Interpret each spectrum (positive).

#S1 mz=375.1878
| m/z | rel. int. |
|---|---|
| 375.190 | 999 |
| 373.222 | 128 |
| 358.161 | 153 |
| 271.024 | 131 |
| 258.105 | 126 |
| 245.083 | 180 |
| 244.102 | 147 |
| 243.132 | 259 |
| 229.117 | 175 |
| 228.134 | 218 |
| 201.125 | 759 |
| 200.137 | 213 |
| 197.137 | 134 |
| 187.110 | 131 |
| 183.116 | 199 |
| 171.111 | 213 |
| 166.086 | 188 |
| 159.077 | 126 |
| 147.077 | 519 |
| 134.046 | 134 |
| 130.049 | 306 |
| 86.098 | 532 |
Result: Tentative composition C15H27N4O7+. Eluted at 1.4 min.

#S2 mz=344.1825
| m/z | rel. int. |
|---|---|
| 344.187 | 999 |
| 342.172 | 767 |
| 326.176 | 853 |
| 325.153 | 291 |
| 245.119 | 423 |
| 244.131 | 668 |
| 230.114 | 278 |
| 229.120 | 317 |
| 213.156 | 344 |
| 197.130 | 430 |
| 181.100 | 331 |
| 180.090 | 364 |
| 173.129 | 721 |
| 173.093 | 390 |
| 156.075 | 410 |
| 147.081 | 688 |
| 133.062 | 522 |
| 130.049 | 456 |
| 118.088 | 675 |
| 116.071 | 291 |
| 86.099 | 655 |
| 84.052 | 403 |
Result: By mass alone: 116.071 C5H10NO2+. Eluted at 1.3 min.

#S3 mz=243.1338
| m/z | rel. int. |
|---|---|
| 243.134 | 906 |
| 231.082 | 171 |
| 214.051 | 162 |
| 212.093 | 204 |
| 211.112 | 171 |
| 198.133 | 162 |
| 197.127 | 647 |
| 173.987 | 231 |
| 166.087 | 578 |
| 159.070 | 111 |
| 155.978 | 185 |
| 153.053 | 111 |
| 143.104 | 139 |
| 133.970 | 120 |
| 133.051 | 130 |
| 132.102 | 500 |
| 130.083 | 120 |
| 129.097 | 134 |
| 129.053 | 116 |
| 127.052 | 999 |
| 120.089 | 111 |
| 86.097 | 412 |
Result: Tentative composition C11H19N2O4+. Eluted at 1.4 min.

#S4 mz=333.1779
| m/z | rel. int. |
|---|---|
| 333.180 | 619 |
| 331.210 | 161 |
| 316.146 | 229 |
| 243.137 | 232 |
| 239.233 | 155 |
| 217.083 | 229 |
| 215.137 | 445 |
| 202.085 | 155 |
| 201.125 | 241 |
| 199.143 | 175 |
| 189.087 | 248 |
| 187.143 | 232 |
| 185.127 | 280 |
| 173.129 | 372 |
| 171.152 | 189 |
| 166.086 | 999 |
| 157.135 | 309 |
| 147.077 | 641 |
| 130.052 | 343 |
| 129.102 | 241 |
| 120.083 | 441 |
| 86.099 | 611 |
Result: Tentative composition C13H25N4O6+. This scan alone may not settle the call. Eluted at 1.4 min.

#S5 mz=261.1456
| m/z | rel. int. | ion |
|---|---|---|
| 261.148 | 188 | C11H21N2O5+ (precursor) |
| 244.138 | 111 |  |
| 243.134 | 999 | C11H19N2O4+ |
| 242.150 | 379 |  |
| 225.123 | 62 | C11H17N2O3+ |
| 197.129 | 294 | C10H17N2O2+ |
| 189.123 | 63 | C8H17N2O3+ |
| 185.127 | 46 |  |
| 171.115 | 97 |  |
| 157.137 | 46 |  |
| 143.120 | 73 |  |
| 143.085 | 70 |  |
| 132.103 | 224 | C6H14NO2+ |
| 129.066 | 48 | C5H9N2O2+ |
| 118.090 | 54 |  |
| 102.057 | 51 |  |
| 86.098 | 74 |  |
| 84.048 | 71 |  |
Result: Likely formula C11H20N2O5 ([M+H]+, ion C11H21N2O5+). This scan alone may not settle the call. Confidence 0.78. Eluted at 1.4 min.
Ranked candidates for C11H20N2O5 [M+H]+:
- gamma-Glutamylleucine, CC(C)CC(NC(=O)CCC(N)C(=O)O)C(=O)O, p=33%
- 2-[[(4S)-4-amino-4-carboxybutanoyl]amino]hexanoic acid, CCCCC(NC(=O)CCC(N)C(=O)O)C(=O)O, p=5%
- other, p=62%

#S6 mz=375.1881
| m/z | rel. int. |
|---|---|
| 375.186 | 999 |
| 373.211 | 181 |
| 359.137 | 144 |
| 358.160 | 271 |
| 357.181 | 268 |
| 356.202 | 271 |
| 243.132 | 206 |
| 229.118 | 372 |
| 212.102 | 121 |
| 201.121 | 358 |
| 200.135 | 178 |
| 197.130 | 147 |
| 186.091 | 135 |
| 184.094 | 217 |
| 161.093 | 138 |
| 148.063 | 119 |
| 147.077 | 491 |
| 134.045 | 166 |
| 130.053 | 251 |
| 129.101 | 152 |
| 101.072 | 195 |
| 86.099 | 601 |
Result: By mass alone: 147.077 C5H11N2O3+, 101.072 C4H9N2O+. Eluted at 1.3 min.

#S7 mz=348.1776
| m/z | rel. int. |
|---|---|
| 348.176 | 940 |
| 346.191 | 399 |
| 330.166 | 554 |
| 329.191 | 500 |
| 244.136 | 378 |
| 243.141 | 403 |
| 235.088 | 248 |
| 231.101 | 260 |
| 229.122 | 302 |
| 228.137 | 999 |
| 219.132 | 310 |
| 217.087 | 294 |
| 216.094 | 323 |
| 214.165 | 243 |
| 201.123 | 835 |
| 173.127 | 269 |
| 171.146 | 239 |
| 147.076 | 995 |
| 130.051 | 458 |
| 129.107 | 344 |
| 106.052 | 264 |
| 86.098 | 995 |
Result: By mass alone: 147.076 C5H11N2O3+, 130.051 C5H8NO3+. Eluted at 1.2 min.

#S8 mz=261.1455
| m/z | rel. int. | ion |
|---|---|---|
| 261.143 | 246 | C11H21N2O5+ (precursor) |
| 244.135 | 188 |  |
| 243.134 | 999 | C11H19N2O4+ |
| 242.149 | 256 |  |
| 225.125 | 51 | C11H17N2O3+ |
| 198.133 | 81 |  |
| 197.129 | 329 | C10H17N2O2+ |
| 185.123 | 56 |  |
| 157.133 | 67 | C8H17N2O+ |
| 143.083 | 100 | C6H11N2O2+ |
| 132.103 | 290 | C6H14NO2+ |
| 129.067 | 59 | C5H9N2O2+ |
| 118.087 | 51 | C5H12NO2+ |
| 115.087 | 48 | C5H11N2O+ |
| 102.057 | 81 |  |
| 86.099 | 186 |  |
| 84.047 | 124 |  |
Result: Likely formula C11H20N2O5 ([M+H]+, ion C11H21N2O5+). This scan alone may not settle the call. Confidence 0.84. Eluted at 1.4 min.
Ranked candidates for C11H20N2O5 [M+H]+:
- gamma-Glutamylleucine, CC(C)CC(NC(=O)CCC(N)C(=O)O)C(=O)O, p=11%
- other, p=89%

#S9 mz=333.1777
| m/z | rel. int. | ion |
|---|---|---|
| 333.178 | 292 | C13H25N4O6+ (precursor) |
| 331.196 | 313 |  |
| 315.160 | 136 |  |
| 281.147 | 167 | C9H21N4O6+ |
| 243.133 | 335 |  |
| 225.125 | 136 | C11H17N2O3+ |
| 217.078 | 406 |  |
| 215.140 | 370 | C10H19N2O3+ |
| 202.091 | 156 |  |
| 201.123 | 739 | C9H17N2O3+ |
| 201.083 | 215 |  |
| 199.147 | 392 |  |
| 187.142 | 211 |  |
| 185.124 | 148 |  |
| 173.126 | 185 |  |
| 166.087 | 999 | C9H12NO2+ |
| 157.136 | 258 |  |
| 147.078 | 762 | C5H11N2O3+ |
| 130.050 | 360 | C5H8NO3+ |
| 120.081 | 782 | C8H10N+ |
| 118.088 | 164 | C5H12NO2+ |
| 86.098 | 414 | C5H12N+ |
Result: Tentative composition C13H25N4O6+. This scan alone may not settle the call. Confidence 0.66. Eluted at 1.4 min.
Ranked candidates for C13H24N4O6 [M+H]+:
- Ser-Asn-Ile, CCC(C)C(NC(=O)C(CC(N)=O)NC(=O)C(N)CO)C(=O)O, p=13%
- Ser-Asn-Leu, CC(C)CC(NC(=O)C(CC(N)=O)NC(=O)C(N)CO)C(=O)O, p=12%
- Asn-Ser-Ile, CCC(C)C(NC(=O)C(CO)NC(=O)C(N)CC(N)=O)C(=O)O, p=3%
- Asn-Ser-Leu, CC(C)CC(NC(=O)C(CO)NC(=O)C(N)CC(N)=O)C(=O)O, p=3%
- other, p=69%

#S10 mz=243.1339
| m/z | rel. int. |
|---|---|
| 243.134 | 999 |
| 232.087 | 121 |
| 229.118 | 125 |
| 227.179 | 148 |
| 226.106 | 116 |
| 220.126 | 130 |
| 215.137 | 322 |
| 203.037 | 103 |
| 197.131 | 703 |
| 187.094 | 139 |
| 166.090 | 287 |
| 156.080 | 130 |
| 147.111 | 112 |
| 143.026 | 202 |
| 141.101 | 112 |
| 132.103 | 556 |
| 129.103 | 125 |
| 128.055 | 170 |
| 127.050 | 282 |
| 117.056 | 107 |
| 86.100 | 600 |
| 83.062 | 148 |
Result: Tentative composition C11H19N2O4+. Eluted at 1.4 min.

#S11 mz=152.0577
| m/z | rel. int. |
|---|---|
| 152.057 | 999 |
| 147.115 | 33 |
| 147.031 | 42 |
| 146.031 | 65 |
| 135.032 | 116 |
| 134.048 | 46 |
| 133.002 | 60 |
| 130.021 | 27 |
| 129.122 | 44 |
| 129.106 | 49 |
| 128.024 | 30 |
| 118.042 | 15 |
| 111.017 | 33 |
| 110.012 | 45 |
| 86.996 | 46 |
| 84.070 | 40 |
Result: Composition C5H6N5O+; not identified further. This scan alone may not settle the call. Eluted at 1.3 min.

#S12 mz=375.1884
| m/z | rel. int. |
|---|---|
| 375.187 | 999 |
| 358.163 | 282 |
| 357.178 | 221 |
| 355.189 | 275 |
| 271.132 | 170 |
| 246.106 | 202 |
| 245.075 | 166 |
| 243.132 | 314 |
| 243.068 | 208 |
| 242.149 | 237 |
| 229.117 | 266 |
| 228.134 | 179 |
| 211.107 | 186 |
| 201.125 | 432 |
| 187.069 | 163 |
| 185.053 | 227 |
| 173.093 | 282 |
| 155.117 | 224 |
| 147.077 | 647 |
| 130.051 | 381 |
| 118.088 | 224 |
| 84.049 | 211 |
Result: Tentative composition C15H27N4O7+. Eluted at 1.3 min.

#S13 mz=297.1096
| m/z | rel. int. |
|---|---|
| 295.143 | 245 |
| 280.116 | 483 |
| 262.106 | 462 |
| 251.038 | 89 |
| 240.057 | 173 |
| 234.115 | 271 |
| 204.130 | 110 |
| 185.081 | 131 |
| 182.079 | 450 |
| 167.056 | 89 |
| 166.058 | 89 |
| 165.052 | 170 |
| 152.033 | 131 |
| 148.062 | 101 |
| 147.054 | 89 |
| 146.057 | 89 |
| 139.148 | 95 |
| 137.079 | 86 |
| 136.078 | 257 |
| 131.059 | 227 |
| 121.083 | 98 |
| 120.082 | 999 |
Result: By mass alone: 139.148 C10H19+, 120.082 C8H10N+. Possible markers: 120.082 (phenylalanine immonium). Eluted at 1.2 min.

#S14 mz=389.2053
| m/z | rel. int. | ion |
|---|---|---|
| 389.204 | 990 |  |
| 372.182 | 358 |  |
| 371.194 | 461 | C16H27N4O6+ |
| 370.214 | 287 |  |
| 243.110 | 273 | C9H15N4O4+ |
| 242.150 | 246 | C11H20N3O3+ |
| 235.085 | 282 |  |
| 229.116 | 264 | C5H17N4O6+ |
| 223.104 | 305 | C6H15N4O5+ |
| 221.073 | 340 |  |
| 215.139 | 278 | C10H19N2O3+ |
| 197.124 | 327 |  |
| 189.122 | 300 |  |
| 166.087 | 381 | C9H12NO2+ |
| 148.061 | 631 | C5H10NO4+ |
| 147.076 | 999 | C5H11N2O3+ |
| 143.118 | 246 | C7H15N2O+ |
| 131.121 | 255 |  |
| 130.051 | 533 | C5H8NO3+ |
| 87.104 | 287 |  |
| 86.100 | 488 |  |
| 84.045 | 430 | C4H6NO+ |
Result: Tentative composition C16H29N4O7+. This scan alone may not settle the call. Confidence 0.59. Eluted at 1.2 min.
Ranked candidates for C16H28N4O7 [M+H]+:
- Leu-Glu-Gln, CC(C)CC(N)C(=O)NC(CCC(=O)O)C(=O)NC(CCC(N)=O)C(=O)O, p=8%
- Ile-Glu-Gln, CCC(C)C(N)C(=O)NC(CCC(=O)O)C(=O)NC(CCC(N)=O)C(=O)O, p=8%
- other, p=84%

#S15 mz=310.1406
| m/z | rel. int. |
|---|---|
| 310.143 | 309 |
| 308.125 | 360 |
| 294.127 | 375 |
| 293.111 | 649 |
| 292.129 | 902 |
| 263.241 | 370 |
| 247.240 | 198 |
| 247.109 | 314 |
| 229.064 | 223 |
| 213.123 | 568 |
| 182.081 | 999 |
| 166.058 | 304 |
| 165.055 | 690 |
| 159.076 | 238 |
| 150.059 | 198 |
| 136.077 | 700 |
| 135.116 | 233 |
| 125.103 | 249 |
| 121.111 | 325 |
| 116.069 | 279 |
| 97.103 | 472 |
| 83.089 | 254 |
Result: Likely formula C14H19N3O5 ([M+H]+, ion C14H20N3O5+). Eluted at 1.3 min.

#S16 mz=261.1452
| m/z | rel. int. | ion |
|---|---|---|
| 261.148 | 163 | C11H21N2O5+ (precursor) |
| 244.136 | 156 |  |
| 243.134 | 999 | C11H19N2O4+ |
| 242.150 | 232 |  |
| 225.123 | 94 | C11H17N2O3+ |
| 198.136 | 46 |  |
| 197.130 | 279 | C10H17N2O2+ |
| 185.130 | 94 | C9H17N2O2+ |
| 171.114 | 106 | C8H15N2O2+ |
| 157.133 | 61 |  |
| 143.118 | 99 | C7H15N2O+ |
| 143.082 | 83 | C6H11N2O2+ |
| 132.102 | 205 | C6H14NO2+ |
| 102.057 | 69 |  |
| 86.099 | 186 |  |
| 84.046 | 72 |  |
Result: Tentatively Glu-Leu, CC(C)CC(NC(=O)C(N)CCC(=O)O)C(=O)O or a related isomer (C11H20N2O5, [M+H]+). Confidence 0.50. Eluted at 1.4 min.
Ranked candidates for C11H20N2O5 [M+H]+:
- Glu-Leu, CC(C)CC(NC(=O)C(N)CCC(=O)O)C(=O)O, p=18%
- glutamylisoleucine, CCC(C)C(NC(=O)C(N)CCC(=O)O)C(=O)O, p=14%
- gamma-Glutamylleucine, CC(C)CC(NC(=O)CCC(N)C(=O)O)C(=O)O, p=5%
- other, p=63%

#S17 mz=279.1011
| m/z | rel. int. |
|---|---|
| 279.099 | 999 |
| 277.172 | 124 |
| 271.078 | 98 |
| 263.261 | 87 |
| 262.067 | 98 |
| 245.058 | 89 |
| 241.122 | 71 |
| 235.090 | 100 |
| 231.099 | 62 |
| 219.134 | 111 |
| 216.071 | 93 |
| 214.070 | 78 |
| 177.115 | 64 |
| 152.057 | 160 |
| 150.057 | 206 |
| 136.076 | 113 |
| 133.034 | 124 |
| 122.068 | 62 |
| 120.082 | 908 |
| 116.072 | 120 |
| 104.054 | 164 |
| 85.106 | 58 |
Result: By mass alone: 136.076 C8H10NO+, 120.082 C8H10N+, 116.072 C5H10NO2+. Possible markers: 120.082 (phenylalanine immonium). Eluted at 1.4 min.

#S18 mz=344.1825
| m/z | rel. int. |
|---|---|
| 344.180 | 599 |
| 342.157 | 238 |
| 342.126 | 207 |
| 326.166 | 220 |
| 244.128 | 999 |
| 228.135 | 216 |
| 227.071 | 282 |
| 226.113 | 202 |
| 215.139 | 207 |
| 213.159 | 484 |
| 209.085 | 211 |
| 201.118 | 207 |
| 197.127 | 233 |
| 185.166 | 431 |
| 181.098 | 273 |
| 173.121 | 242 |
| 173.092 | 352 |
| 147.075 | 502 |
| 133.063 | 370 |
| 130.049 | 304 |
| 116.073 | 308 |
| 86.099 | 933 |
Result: By mass alone: 173.092 C7H13N2O3+. Eluted at 1.4 min.

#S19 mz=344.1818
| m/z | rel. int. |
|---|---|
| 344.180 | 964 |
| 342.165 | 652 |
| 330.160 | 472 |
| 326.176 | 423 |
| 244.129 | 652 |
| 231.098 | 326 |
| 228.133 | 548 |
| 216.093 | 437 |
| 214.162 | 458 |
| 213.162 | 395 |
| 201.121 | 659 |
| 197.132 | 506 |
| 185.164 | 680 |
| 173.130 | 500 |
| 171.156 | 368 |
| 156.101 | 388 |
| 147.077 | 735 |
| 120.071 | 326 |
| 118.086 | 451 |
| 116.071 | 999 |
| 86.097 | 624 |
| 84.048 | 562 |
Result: By mass alone: 147.077 C5H11N2O3+, 118.086 C5H12NO2+, 116.071 C5H10NO2+, 86.097 C5H12N+. Possible markers: 86.097 (leucine or isoleucine immonium). Eluted at 1.3 min.

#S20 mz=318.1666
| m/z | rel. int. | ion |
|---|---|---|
| 318.168 | 999 | C13H24N3O6+ (precursor) |
| 316.188 | 457 |  |
| 229.118 | 598 |  |
| 228.136 | 228 | C10H18N3O3+ |
| 215.141 | 295 | C10H19N2O3+ |
| 211.144 | 132 | C11H19N2O2+ |
| 205.082 | 178 | C7H13N2O5+ |
| 204.097 | 206 |  |
| 201.124 | 433 | C9H17N2O3+ |
| 201.087 | 457 | C8H13N2O4+ |
| 200.106 | 139 |  |
| 189.126 | 382 | C11H15N3+• |
| 185.165 | 136 | C10H21N2O+ |
| 185.129 | 357 | C9H17N2O2+ |
| 173.129 | 252 | C8H17N2O2+ |
| 173.089 | 137 |  |
| 171.151 | 139 |  |
| 171.114 | 351 | C8H15N2O2+ |
| 159.095 | 186 |  |
| 147.077 | 810 | C5H11N2O3+ |
| 130.052 | 232 |  |
| 86.098 | 695 |  |
Result: Likely formula C13H23N3O6 ([M+H]+, ion C13H24N3O6+). This scan alone may not settle the call. Confidence 0.91. Eluted at 1.3 min.

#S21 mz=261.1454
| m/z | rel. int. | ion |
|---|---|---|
| 261.148 | 158 | C11H21N2O5+ (precursor) |
| 244.135 | 59 |  |
| 243.134 | 999 | C11H19N2O4+ |
| 242.149 | 258 |  |
| 225.132 | 47 |  |
| 197.130 | 358 | C10H17N2O2+ |
| 171.115 | 74 |  |
| 157.136 | 55 |  |
| 143.120 | 85 |  |
| 143.084 | 114 |  |
| 132.104 | 248 |  |
| 129.067 | 49 | C5H9N2O2+ |
| 102.059 | 42 |  |
| 86.099 | 206 |  |
| 84.047 | 101 |  |
Result: Likely formula C11H20N2O5 ([M+H]+, ion C11H21N2O5+). This scan alone may not settle the call. Confidence 0.84. Eluted at 1.4 min.
Ranked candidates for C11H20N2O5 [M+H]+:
- gamma-Glutamylleucine, CC(C)CC(NC(=O)CCC(N)C(=O)O)C(=O)O, p=11%
- other, p=89%

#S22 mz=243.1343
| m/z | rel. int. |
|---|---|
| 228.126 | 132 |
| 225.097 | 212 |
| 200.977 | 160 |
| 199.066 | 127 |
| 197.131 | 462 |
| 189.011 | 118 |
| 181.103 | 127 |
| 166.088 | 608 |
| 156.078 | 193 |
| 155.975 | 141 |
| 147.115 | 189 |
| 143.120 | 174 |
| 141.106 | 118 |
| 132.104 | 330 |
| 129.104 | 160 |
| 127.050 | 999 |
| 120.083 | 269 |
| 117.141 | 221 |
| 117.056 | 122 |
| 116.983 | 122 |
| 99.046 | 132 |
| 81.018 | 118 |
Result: Mass differences fit CH2O2 to 197.131. By mass alone: 127.050 C5H7N2O2+. Eluted at 1.4 min.

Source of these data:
Sample origin: Mus musculus
MS platform: maXis
Preparation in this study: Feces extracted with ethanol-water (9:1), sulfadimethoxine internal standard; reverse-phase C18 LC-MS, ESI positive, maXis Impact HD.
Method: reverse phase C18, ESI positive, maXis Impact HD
Health: SI, NASH, obese, CD8KO
Antibiotics: none
Treatment: high-fat diet
Material: feces
Genotype: Cd8a knockout
Extract: ethanol-water (9:1)
Time: 11 months
Strain: C57Bl/6
Project: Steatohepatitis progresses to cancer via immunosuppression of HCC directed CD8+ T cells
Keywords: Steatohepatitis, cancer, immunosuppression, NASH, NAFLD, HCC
